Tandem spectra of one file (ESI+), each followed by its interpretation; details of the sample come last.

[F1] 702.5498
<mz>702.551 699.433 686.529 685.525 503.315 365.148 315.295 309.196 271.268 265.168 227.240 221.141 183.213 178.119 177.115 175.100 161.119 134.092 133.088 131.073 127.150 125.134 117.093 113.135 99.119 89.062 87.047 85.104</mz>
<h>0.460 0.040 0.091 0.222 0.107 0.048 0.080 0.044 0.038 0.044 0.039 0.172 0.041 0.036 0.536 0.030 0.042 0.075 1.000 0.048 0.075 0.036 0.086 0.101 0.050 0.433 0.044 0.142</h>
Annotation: Losses from the precursor: NH3 to 685.525. Small ions: 127.150 C9H19+. No formula scored well. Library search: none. Retention time: 434 s.

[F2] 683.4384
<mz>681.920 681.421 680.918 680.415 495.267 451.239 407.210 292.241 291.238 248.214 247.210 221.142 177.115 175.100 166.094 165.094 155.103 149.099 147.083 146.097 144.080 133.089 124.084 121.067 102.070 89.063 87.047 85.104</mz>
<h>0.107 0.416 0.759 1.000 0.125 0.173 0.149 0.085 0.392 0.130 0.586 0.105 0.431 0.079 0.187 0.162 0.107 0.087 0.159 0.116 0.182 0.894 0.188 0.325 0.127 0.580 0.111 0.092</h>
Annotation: Best ion formula, uncertain: C35H64NaO11+. This scan alone may not settle the call. Retention time: 419 s.

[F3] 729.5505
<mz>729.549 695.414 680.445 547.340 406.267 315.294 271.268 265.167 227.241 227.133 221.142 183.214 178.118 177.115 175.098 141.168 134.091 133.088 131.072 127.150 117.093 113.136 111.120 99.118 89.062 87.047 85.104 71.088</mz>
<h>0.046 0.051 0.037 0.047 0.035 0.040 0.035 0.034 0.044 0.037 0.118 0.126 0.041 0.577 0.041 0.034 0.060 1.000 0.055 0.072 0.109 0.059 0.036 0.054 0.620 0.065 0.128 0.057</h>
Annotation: Small ions: 127.150 C9H19+, 99.118 C7H15+. No formula scored well. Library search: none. Retention time: 440 s.

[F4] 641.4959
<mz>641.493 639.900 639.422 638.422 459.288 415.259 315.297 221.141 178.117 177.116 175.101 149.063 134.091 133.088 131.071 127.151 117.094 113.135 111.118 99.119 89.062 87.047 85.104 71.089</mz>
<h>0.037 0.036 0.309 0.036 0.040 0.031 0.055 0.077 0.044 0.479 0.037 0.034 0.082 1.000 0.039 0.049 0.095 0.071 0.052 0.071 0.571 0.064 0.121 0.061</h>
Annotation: Small ions: 113.135 C8H17+, 111.118 C8H15+, 99.119 C7H15+. No formula scored well. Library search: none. Retention time: 436 s.

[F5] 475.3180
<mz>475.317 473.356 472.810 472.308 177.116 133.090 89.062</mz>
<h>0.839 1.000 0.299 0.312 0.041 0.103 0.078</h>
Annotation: Best ion formula, uncertain: C27H43N2O5+. This spectrum alone may not be enough to confirm it. Much of the strong signal is not assigned to this ion. Retention time: 432 s.

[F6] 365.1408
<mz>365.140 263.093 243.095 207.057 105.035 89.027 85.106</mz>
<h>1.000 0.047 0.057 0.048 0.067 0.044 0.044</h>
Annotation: Best ion formula, uncertain: C20H22NaO5+. This scan alone may not settle the call. Retention time: 463 s.

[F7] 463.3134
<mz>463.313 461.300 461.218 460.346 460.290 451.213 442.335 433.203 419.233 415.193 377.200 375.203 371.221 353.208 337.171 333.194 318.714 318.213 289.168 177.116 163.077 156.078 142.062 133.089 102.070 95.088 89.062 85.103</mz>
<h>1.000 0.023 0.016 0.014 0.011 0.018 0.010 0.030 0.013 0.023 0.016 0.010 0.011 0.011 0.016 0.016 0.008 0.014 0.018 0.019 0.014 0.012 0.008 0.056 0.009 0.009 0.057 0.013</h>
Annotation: Best ion formula, uncertain: C24H44N2NaO5+. Another ion of the same compound would help confirm this. Retention time: 433 s.

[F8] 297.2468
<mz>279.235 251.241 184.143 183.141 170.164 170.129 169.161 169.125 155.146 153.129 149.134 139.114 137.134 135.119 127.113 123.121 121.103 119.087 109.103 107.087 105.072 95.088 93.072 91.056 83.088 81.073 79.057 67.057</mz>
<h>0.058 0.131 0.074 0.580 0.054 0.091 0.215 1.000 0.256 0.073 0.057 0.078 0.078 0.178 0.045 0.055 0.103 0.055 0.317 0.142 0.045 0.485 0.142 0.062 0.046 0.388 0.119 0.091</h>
<label>"C18H31O2+ loss of H2O" "C17H31O+ loss of CH2O2" "" "" "" "" "C11H21O+" "C10H17O2+" "" "C10H17O+" "C11H17+" "C9H15O+" "C10H17+" "C10H15+" "C8H15O+" "" "C9H13+" "C9H11+" "C8H13+" "C8H11+" "" "C7H11+" "C7H9+" "C7H7+" "" "" "" ""</label>
Annotation: Ion formula C18H33O3+; adduct and structure open. This scan alone may not settle the call. Retention time: 424 s.

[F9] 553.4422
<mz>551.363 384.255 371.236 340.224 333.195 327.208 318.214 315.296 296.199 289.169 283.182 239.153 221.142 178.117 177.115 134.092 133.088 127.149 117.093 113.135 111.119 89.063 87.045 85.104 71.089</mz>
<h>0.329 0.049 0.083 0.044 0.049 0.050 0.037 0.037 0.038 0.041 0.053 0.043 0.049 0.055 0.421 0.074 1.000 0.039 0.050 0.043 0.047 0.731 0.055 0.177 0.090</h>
<label>"" "" "C15H35N2O8+" "" "" "" "" "" "" "" "" "" "" "" "" "" "" "" "C6H13O2+" "" "" "" "C4H7O2+" "" ""</label>
Annotation: Best ion formula, uncertain: C28H61N2O8+. Another ion of the same compound would help confirm this. Retention time: 437 s.

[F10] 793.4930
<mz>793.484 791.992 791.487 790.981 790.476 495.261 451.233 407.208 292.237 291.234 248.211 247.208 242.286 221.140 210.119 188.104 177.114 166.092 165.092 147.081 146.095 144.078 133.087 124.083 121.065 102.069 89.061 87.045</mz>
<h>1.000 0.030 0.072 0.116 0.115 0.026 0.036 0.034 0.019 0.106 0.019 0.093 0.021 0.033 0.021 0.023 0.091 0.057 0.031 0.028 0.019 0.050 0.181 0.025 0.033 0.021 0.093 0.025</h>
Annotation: Small ions: 89.061 C4H9O2+, 87.045 C4H7O2+. Commonly read as 89.061 (polyethylene glycol unit), though other structures fit. No formula scored well. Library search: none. Retention time: 417 s.

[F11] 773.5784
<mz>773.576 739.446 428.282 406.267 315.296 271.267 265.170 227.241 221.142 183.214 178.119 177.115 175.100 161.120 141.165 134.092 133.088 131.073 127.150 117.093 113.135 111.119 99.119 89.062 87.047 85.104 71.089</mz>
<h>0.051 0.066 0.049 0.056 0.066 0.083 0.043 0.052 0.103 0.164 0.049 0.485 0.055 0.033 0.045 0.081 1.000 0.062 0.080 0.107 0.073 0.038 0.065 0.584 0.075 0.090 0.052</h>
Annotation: Small ions: 127.150 C9H19+, 99.119 C7H15+. No formula scored well. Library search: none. Retention time: 445 s.

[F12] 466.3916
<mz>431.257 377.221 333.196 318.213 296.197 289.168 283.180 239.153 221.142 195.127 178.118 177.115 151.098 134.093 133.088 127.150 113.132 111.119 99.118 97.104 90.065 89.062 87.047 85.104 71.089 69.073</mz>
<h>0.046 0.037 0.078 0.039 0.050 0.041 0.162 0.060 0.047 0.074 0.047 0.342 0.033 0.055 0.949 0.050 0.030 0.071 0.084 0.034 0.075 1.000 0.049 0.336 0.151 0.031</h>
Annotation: Small ions: 127.150 C9H19+, 111.119 C8H15+, 99.118 C7H15+. No formula scored well. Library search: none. Retention time: 443 s.

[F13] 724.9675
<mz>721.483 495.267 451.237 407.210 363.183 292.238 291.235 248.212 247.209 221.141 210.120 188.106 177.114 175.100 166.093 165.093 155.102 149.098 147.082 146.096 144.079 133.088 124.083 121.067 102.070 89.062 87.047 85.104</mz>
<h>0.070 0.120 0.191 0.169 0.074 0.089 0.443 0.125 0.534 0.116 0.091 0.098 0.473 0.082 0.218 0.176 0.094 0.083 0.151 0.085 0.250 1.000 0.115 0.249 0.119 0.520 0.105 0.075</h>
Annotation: Small ions: 89.062 C4H9O2+. Commonly read as 89.062 (polyethylene glycol unit), though other structures fit. No formula scored well. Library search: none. Retention time: 418 s.

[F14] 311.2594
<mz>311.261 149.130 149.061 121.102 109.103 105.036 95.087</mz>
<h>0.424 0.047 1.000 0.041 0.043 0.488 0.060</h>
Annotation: Formula candidates: C19H35O3+ 0.78. If C19H35O3+: fragment formulas: 121.102 C9H13+, 109.103 C8H13+, 105.036 C7H5O+, 95.087 C7H11+. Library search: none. Retention time: 462 s.

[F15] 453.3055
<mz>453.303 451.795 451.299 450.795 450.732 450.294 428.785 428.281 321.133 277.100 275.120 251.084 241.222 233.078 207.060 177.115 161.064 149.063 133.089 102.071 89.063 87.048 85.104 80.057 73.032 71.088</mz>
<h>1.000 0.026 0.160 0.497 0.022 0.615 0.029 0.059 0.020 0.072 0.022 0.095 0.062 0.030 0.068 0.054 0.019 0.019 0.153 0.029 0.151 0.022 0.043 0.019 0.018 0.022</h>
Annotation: Best ion formula, uncertain: C22H45O9+. This spectrum alone may not be enough to confirm it. Much of the strong signal is not assigned to this ion. Retention time: 432 s.

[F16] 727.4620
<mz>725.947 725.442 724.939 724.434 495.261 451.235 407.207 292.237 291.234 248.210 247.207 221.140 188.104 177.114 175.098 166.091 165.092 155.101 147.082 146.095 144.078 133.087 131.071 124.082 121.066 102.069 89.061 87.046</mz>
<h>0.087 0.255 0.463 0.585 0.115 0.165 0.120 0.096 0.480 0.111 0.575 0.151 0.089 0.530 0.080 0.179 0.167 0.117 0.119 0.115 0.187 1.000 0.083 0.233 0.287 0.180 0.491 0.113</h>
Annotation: Small ions: 89.061 C4H9O2+, 87.046 C4H7O2+. Commonly read as 89.061 (polyethylene glycol unit), though other structures fit. No formula scored well. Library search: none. Retention time: 416 s.

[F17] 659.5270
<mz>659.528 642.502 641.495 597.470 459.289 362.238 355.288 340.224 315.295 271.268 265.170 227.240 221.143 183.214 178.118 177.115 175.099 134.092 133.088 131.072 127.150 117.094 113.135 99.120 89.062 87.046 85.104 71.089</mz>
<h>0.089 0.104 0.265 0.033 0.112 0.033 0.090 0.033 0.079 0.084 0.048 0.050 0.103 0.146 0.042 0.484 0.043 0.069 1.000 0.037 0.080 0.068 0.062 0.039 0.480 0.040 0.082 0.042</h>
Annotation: Best ion formula, uncertain: C39H72NaO6+. This spectrum alone may not be enough to confirm it. Much of the strong signal is not assigned to this ion. Retention time: 447 s.

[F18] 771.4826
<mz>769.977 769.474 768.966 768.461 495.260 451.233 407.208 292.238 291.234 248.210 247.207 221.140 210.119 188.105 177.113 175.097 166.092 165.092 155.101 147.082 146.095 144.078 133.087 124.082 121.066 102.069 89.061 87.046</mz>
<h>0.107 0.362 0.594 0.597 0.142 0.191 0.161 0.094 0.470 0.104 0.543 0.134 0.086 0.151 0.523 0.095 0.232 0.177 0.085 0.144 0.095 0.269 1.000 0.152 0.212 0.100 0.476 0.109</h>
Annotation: Small ions: 89.061 C4H9O2+, 87.046 C4H7O2+. Commonly read as 89.061 (polyethylene glycol unit), though other structures fit. No formula scored well. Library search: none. Retention time: 416 s.

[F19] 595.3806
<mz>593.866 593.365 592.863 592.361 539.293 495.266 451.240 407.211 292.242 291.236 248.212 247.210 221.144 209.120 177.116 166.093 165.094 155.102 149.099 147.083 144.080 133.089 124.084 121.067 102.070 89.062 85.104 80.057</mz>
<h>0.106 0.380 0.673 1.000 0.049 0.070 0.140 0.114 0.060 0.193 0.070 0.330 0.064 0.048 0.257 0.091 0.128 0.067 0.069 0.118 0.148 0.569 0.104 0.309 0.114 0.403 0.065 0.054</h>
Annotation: Best ion formula, uncertain: C31H56NaO9+. This scan alone may not settle the call. Retention time: 422 s.

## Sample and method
Source: Homo sapiens
MS platform: maXis
Preparation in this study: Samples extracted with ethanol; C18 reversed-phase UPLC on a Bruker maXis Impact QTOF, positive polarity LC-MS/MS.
Method: C18 RP-UPLC maXis Impact positive mode
Material: oral cavity swab
Clinical group: healthy late preterm infant
